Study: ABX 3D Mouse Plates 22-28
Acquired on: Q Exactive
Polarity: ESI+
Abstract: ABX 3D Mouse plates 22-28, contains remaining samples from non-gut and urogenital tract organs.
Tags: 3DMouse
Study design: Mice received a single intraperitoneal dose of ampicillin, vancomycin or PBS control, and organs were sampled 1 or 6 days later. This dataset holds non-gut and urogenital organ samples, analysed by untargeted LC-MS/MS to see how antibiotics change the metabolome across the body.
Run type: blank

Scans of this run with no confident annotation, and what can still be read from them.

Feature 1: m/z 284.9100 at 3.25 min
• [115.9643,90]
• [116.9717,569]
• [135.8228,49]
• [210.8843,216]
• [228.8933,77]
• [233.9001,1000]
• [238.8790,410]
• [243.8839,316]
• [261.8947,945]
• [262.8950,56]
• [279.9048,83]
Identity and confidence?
Reads as inorganic or metal-containing ion.

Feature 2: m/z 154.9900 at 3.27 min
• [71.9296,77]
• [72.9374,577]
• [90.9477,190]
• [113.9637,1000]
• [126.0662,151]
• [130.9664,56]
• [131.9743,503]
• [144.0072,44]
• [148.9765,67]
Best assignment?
Reads as inorganic or metal-containing ion.

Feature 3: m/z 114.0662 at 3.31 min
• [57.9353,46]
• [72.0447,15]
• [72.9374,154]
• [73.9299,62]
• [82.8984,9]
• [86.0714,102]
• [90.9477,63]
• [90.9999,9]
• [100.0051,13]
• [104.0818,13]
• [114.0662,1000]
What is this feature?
Precursor loses CO to 86.0714. Peaks explained: 86.0714 C3H8N3+, 72.0447 C3H6NO+. Ion formula C4H8N3O+; adduct and structure open.

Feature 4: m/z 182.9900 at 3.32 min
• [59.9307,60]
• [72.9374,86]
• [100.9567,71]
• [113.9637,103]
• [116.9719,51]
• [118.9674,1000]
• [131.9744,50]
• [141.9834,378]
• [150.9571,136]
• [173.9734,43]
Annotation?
Reads as inorganic or metal-containing ion.

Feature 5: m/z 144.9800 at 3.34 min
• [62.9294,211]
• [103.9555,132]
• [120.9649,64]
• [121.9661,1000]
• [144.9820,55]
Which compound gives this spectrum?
Reads as inorganic or metal-containing ion.

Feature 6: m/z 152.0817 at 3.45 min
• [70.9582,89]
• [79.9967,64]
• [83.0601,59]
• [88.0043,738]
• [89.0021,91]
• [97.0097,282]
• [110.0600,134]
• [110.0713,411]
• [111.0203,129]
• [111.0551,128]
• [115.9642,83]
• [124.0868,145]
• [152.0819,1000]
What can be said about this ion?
Precursor loses CO to 124.0868, C2H2O to 110.0713. Best ion formula, uncertain: C7H10N3O+.

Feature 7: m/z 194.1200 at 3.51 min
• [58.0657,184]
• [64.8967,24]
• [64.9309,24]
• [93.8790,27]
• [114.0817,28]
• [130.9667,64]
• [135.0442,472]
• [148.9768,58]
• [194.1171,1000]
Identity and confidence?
Fragments: 135.0442 C8H7O2+, 58.0657 C3H8N+. Ion C11H16NO2+, likely [M+H]+ of C11H15NO2; structure open.
Candidates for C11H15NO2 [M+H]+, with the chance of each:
Butyl 4-aminobenzoate, CCCCOC(=O)c1ccc(N)cc1 (17%)
pentyl pyridine-4-carboxylate, CCCCCOC(=O)c1ccncc1 (4%)
something else (79%)

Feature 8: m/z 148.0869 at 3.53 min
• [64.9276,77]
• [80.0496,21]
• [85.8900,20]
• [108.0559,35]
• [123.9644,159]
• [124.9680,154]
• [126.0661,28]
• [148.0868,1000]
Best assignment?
Ion C8H10N3+, likely [M+H]+ of C8H9N3; structure open.

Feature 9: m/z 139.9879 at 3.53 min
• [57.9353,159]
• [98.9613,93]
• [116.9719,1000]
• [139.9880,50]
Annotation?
Likely nickel adduct ion: NiC4H6N2+.

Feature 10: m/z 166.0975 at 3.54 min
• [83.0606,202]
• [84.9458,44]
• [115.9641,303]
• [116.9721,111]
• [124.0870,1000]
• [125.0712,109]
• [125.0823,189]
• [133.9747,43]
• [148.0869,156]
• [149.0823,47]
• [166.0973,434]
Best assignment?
Precursor loses H2O to 148.0869, C2H2O to 124.0870. Best ion formula, uncertain: C8H12N3O+. This ion alone may not settle the call.

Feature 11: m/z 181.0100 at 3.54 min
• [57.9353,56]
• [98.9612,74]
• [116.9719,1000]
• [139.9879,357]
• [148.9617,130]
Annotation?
Reads as inorganic or metal-containing ion.

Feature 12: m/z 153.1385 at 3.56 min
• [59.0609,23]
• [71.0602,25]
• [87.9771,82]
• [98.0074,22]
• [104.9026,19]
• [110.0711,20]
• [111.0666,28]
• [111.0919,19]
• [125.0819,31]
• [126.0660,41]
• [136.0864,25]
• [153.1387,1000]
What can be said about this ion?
Precursor loses C3H6 to 111.0919. Best ion formula, uncertain: C9H17N2+. This ion alone may not settle the call.

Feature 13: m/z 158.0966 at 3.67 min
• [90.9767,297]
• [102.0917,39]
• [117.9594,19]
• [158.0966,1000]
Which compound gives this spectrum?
Reads as inorganic or metal-containing ion. This scan alone may not settle the call.

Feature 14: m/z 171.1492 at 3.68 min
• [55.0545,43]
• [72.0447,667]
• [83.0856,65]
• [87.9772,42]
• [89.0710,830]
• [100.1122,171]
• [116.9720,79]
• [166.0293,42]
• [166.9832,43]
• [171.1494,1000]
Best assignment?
Fragment formulas: 100.1122 C6H14N+, 89.0710 C3H9N2O+, 83.0856 C6H11+, 72.0447 C3H6NO+. Ion C9H19N2O+, likely [M+H]+ of C9H18N2O; structure open.
Candidates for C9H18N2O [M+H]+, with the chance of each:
3-Cyclohexyl-1,1-dimethylurea, CN(C)C(=O)NC1CCCCC1 (14%)
something else (86%)

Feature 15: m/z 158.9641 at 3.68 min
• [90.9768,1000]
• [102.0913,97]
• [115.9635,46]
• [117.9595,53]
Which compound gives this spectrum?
Reads as inorganic or metal-containing ion.

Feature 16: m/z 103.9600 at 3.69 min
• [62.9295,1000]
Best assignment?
Reads as inorganic or metal-containing ion. This scan alone may not settle the call.

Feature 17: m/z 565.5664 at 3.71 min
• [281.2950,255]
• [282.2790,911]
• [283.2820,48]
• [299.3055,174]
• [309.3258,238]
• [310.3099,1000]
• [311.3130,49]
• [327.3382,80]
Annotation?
[M+H]+ of C36H72N2O2; a weak lead is N-[2-(hexadecanoylamino)ethyl]octadecanamide, CCCCCCCCCCCCCCCCCC(=O)NCCNC(=O)CCCCCCCCCCCCCCC or something close to it.
Candidates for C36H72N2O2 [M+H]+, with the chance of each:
N-[2-(hexadecanoylamino)ethyl]octadecanamide, CCCCCCCCCCCCCCCCCC(=O)NCCNC(=O)CCCCCCCCCCCCCCC (43%)
something else (57%)

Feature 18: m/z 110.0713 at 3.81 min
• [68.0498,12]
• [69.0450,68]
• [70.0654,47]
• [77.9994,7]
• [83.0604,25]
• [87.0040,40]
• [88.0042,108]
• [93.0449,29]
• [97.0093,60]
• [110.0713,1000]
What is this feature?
Precursor loses NH3 to 93.0449, HCN to 83.0604. Ion formula C5H8N3+; adduct and structure open. This scan alone may not settle the call.

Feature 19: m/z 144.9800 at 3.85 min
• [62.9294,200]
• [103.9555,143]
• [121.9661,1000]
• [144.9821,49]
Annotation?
Reads as inorganic or metal-containing ion. This scan alone may not settle the call.

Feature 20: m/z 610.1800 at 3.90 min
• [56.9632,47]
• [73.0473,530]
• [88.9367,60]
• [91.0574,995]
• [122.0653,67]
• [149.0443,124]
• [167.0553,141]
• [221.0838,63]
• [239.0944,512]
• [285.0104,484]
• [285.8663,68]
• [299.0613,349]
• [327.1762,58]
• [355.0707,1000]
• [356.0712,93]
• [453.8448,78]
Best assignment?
Reads as siloxane background ion.

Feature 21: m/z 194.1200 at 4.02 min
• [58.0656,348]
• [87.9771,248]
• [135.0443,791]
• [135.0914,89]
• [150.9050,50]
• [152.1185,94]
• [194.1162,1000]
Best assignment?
Ion C11H16NO2+, likely [M+H]+ of C11H15NO2; structure open.

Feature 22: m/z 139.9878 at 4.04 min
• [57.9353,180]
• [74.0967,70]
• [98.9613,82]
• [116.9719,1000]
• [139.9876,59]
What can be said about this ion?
Reads as inorganic or metal-containing ion. This scan alone may not settle the call.
